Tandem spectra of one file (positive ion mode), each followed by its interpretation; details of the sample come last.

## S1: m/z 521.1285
strong (>30%): 109.0286 [C6H5O2+] 127.0390 [C6H7O3+] 317.0651 [C16H13O7+]
medium (5-30%): 81.0340 [C5H5O+] 85.0289 [C4H5O2+] 89.0601 [C4H9O2+] 97.0288 [C5H5O2+] 99.0444 [C5H7O2+] 110.0321 139.0389 [C7H7O3+] 145.0494 [C6H9O4+] 169.0493 [C8H9O4+] 187.0599 [C8H11O5+] 205.0701 [C8H13O6+] 318.0683
weak (<5%): 128.0423
C24H25O13+; most likely C24H24O13 as [M+H]+. No structure assigned. It comes off at 3.2 min.
Chance of each structure for C24H24O13 [M+H]+: 0.15 isorhamnetin 3-(6''-acetylgalactoside), COc1cc(-c2oc3cc(O)cc(O)c3c(=O)c2OC2OC(COC(C)=O)C(O)C(O)C2O)ccc1O; 0.85 something else

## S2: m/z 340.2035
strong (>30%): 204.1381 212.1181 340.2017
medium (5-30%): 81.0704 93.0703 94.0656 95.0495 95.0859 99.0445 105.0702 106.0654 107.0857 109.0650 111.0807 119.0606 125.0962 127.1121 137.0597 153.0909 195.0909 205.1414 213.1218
By mass alone: 127.1121 C8H15O+, 125.0962 C8H13O+, 119.0606 C7H7N2+, 111.0807 C7H11O+, 109.0650 C7H9O+, 107.0857 C8H11+, 106.0654 C7H8N+, 105.0702 C8H9+, 99.0445 C5H7O2+, 95.0859 C7H11+, 95.0495 C6H7O+, 94.0656 C6H8N+, 93.0703 C7H9+, 81.0704 C6H9+. It comes off at 3.6 min.

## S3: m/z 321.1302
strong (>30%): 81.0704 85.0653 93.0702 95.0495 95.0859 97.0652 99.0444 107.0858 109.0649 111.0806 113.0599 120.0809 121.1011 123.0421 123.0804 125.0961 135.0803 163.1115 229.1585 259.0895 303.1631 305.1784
By mass alone: 125.0961 C8H13O+, 121.1011 C9H13+, 120.0809 C8H10N+, 113.0599 C6H9O2+, 111.0806 C7H11O+, 109.0649 C7H9O+, 107.0858 C8H11+, 99.0444 C5H7O2+, 97.0652 C6H9O+, 95.0859 C7H11+, 95.0495 C6H7O+, 93.0702 C7H9+, 85.0653 C5H9O+, 81.0704 C6H9+. Possible markers: 120.0809 (phenylalanine immonium). It comes off at 3.2 min.

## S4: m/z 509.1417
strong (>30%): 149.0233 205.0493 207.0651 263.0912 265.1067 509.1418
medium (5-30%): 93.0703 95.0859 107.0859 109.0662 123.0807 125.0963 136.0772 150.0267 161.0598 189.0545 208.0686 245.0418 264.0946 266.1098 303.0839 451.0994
By mass alone: 125.0963 C8H13O+, 123.0807 C8H11O+, 107.0859 C8H11+, 95.0859 C7H11+, 93.0703 C7H9+. It comes off at 4.5 min.

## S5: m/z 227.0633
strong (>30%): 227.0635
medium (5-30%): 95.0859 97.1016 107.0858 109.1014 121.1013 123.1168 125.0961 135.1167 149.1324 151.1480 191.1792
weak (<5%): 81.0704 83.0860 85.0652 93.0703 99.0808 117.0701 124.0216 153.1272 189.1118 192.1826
Unassigned. It comes off at 4.9 min.

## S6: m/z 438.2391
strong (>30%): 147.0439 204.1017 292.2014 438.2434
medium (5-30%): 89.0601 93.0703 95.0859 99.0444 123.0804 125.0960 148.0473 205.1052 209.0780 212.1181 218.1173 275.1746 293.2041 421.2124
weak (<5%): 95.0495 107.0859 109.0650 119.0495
Tentative formulas, best first: C25H32N3O4+ 0.84. Top candidate: [M+H]+ of C25H31N3O4. Assuming C25H32N3O4+: peaks explained: 421.2124 C25H29N2O4+, 292.2014 C16H26N3O2+, 275.1746 C16H23N2O2+, 218.1173 C13H16NO2+, 212.1181 C13H14N3+, 204.1017 C12H14NO2+, 147.0439 C9H7O2+, 125.0960 C8H13O+, 123.0804 C8H11O+, 119.0495 C8H7O+, 109.0650 C7H9O+, 107.0859 C8H11+, 99.0444 C5H7O2+, 95.0859 C7H11+, 95.0495 C6H7O+, 93.0703 C7H9+. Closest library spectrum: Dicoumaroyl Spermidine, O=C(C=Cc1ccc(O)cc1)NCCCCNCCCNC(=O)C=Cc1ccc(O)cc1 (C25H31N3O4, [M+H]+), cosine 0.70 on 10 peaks; too weak to name it. It comes off at 3.5 min.

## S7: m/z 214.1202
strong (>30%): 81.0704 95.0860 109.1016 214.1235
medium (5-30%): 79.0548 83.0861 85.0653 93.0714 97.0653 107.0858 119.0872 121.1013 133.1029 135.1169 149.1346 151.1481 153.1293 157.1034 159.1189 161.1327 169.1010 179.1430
By mass alone: 161.1327 C12H17+, 135.1169 C10H15+, 121.1013 C9H13+, 109.1016 C8H13+, 107.0858 C8H11+, 97.0653 C6H9O+, 95.0860 C7H11+, 85.0653 C5H9O+, 83.0861 C6H11+, 81.0704 C6H9+, 79.0548 C6H7+. It comes off at 3.9 min.

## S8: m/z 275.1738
strong (>30%): 98.0240 [C4H4NO2+] 146.0598 [C9H8NO+] 171.1377 [C10H19O2+] 174.0547 [C10H8NO2+] 275.1758 [C16H23N2O2+ precursor]
medium (5-30%): 81.0704 [C6H9+] 85.1016 [C6H13+] 93.0702 [C7H9+] 94.0655 [C6H8N+] 95.0859 [C7H11+] 107.0857 [C8H11+] 109.1014 [C8H13+] 119.0858 [C9H11+] 121.1013 [C9H13+] 133.1011 [C10H13+] 135.1166 [C10H15+] 147.0636 147.1166 [C11H15+] 149.1323 [C11H17+] 175.0586 182.1173 [C10H16NO2+ (loss of C6H7N)] 191.0812 [C10H11N2O2+ (loss of C6H12)]
C16H23N2O2+; most likely C16H22N2O2 as [M+H]+. No structure assigned. It comes off at 4.4 min.

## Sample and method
Listed for the study as a whole: Homo sapiens, environmental samples
Instrument: Orbitrap (Q-Exactive)
Study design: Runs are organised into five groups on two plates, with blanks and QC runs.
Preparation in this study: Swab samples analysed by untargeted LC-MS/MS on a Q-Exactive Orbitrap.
Material: swab
Repository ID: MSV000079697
